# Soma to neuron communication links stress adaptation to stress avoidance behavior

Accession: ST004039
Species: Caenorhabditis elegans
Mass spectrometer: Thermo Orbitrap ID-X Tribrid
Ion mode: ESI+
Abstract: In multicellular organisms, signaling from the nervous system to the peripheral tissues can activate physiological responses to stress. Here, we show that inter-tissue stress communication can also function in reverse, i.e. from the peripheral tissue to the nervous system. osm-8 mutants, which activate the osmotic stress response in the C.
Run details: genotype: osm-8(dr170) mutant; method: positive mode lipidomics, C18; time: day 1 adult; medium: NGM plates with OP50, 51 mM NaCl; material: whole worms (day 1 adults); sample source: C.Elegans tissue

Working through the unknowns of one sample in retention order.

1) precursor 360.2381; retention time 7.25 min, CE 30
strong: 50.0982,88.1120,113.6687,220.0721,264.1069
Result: Ion formula probably C18H34NO6+. A better scan would help confirm this. Some main peaks are unassigned, so the spectrum may be mixed. The spectrum may be mixed.

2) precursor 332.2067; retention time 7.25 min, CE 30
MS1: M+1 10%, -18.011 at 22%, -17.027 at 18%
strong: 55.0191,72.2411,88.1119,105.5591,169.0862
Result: Ion formula probably C16H30NO6+. A better scan would help confirm this.

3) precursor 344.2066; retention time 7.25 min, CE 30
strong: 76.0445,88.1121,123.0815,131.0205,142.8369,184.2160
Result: Ion formula probably C17H30NO6+. This ion alone may not settle the call. The spectrum may be mixed.

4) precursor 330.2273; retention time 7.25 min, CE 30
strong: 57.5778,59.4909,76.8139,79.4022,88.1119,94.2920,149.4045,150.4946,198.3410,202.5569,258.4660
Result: Ion formula probably C17H32NO5+. A better scan would help confirm this. Some main peaks are unassigned, so the spectrum may be mixed. The spectrum may be mixed.

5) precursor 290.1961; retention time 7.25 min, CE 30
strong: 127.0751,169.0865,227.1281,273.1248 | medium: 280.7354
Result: Ion formula probably C14H28NO5+. A better scan would help confirm this. Some main peaks are unassigned, so the spectrum may be mixed. The spectrum may be mixed.

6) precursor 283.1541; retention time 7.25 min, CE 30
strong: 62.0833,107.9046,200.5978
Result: Ion formula probably C15H23O5+. A better scan would help confirm this. Some main peaks are unassigned, so the spectrum may be mixed. The spectrum may be mixed.

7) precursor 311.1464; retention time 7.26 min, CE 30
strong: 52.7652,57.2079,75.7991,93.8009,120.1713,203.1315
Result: Ion formula probably C14H24NaO6+. This ion alone may not settle the call. Some main peaks are unassigned, so the spectrum may be mixed. The spectrum may be mixed.

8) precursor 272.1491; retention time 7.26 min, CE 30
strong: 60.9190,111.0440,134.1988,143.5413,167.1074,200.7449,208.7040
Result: Ion formula probably C13H22NO5+. A better scan would help confirm this. Some main peaks are unassigned, so the spectrum may be mixed. The spectrum may be mixed.

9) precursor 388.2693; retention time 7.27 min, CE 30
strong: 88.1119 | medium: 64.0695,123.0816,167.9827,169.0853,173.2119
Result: Ion formula probably C20H38NO6+. A better scan would help confirm this. The spectrum may be mixed.
Peaks:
- 169.0853 C9H13O3+
- 88.1119 C5H14N+

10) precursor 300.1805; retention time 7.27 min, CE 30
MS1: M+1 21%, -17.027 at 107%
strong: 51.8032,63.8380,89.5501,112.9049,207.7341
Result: Ion formula probably C15H26NO5+. A better scan would help confirm this. Some main peaks are unassigned, so the spectrum may be mixed.

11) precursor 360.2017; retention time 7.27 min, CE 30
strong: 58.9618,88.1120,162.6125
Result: Ion formula probably C17H30NO7+. This ion alone may not settle the call. The spectrum may be mixed.
Peaks:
- 88.1120 C5H14N+

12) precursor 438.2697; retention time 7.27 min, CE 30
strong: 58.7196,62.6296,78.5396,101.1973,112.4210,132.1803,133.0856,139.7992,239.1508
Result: Ion formula probably C20H40NO9+. This ion alone may not settle the call. Some main peaks are unassigned, so the spectrum may be mixed. The spectrum may be mixed.

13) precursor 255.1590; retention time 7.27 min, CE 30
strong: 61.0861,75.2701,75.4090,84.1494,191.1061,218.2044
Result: Ion formula probably C14H23O4+. A better scan would help confirm this. Some main peaks are unassigned, so the spectrum may be mixed. The spectrum may be mixed.

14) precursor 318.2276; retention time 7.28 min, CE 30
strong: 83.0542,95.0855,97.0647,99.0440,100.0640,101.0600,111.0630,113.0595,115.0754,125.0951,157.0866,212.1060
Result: Ion formula probably C16H32NO5+. The spectrum may be mixed.
Peaks:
- 157.0866 C8H13O3+ (loss of C8H19NO2)
- 125.0951 C8H13O+ (loss of C8H19NO4)
- 115.0754 C6H11O2+
- 113.0595 C6H9O2+
- 101.0600 C5H9O2+
- 99.0440 C5H7O2+
- 97.0647 C6H9O+
- 95.0855 C7H11+

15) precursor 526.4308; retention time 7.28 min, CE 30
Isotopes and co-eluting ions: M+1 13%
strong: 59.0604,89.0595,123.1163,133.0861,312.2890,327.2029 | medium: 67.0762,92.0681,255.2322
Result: Composition C27H60NO8+; not identified further. A better scan would help confirm this.

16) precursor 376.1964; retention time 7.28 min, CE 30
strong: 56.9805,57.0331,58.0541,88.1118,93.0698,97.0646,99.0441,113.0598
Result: Ion formula probably C17H30NO8+. The spectrum may be mixed.
Peaks:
- 113.0598 C6H9O2+
- 99.0441 C5H7O2+
- 97.0646 C6H9O+
- 93.0698 C7H9+
- 88.1118 C5H14N+
- 57.0331 C3H5O+

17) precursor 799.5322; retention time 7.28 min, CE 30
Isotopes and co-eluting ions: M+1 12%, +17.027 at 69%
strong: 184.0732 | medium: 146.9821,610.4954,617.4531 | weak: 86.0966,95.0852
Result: Ion formula probably C43H77NO10P+. Class: Glycerophospholipids. What was isolated is the M+1 isotope of that ion.

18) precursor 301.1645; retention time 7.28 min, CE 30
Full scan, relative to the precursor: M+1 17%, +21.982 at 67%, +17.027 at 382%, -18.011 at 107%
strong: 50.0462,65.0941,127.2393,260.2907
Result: Ion formula probably C15H25O6+. This ion alone may not settle the call. Some main peaks are unassigned, so the spectrum may be mixed.

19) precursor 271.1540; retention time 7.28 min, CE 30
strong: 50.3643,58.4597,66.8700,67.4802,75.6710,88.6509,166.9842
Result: Ion formula probably C14H23O5+. This ion alone may not settle the call. Some main peaks are unassigned, so the spectrum may be mixed. The spectrum may be mixed.

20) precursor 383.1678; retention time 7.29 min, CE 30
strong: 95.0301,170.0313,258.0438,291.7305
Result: Ion formula probably C17H28NaO8+. This ion alone may not settle the call. The spectrum may be mixed.

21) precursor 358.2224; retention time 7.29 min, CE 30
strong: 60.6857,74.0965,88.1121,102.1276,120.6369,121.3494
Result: Ion formula probably C18H32NO6+. This ion alone may not settle the call. The spectrum may be mixed.
Peaks:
- 102.1276 C6H16N+
- 88.1121 C5H14N+
- 74.0965 C4H12N+

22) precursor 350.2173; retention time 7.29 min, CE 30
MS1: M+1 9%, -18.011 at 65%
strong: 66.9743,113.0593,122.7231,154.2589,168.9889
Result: Ion formula probably C16H32NO7+. This ion alone may not settle the call. Some main peaks are unassigned, so the spectrum may be mixed.

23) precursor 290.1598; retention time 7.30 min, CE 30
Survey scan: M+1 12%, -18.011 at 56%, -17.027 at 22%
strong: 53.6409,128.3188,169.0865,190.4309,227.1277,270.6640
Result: Ion C13H24NO6+, likely [M+NH4]+ of C13H20O6; structure open. A better scan would help confirm this.
Peaks:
- 227.1277 C12H19O4+ (loss of CH5NO2)
- 169.0865 C9H13O3+ (loss of C4H11NO3)

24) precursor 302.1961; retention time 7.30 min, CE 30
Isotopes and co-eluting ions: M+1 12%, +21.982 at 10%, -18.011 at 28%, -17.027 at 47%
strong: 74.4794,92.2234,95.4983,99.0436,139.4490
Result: Ion formula probably C15H28NO5+. A better scan would help confirm this. Some main peaks are unassigned, so the spectrum may be mixed.

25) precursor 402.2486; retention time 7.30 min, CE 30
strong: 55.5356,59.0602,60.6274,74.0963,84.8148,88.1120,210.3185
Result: Ion formula probably C20H36NO7+. This ion alone may not settle the call. Some main peaks are unassigned, so the spectrum may be mixed. The spectrum may be mixed.

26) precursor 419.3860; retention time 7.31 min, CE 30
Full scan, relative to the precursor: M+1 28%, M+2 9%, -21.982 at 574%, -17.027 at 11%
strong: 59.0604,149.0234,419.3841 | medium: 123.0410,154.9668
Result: Composition C26H52NaO2+; not identified further. This ion alone may not settle the call.

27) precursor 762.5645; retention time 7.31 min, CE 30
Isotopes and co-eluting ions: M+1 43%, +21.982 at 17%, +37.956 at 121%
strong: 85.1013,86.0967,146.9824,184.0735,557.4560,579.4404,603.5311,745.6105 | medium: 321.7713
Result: Ion formula probably C41H81NO9P+. A better scan would help confirm this.

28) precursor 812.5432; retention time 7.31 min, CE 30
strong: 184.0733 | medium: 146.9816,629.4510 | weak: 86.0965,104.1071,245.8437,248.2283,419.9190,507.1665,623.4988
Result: Probably PC 36:5;O2, C44H78NO10P, as [M+H]+. The spectrum may be mixed.
Peaks:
- 184.0733 C5H15NO4P+
- 86.0965 C5H12N+

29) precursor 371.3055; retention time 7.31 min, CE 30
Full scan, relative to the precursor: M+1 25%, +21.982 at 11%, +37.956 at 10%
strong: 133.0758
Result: Ion C24H39N2O+, likely [M+H]+ of C24H38N2O; structure open.
Peaks:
- 133.0758 C8H9N2+
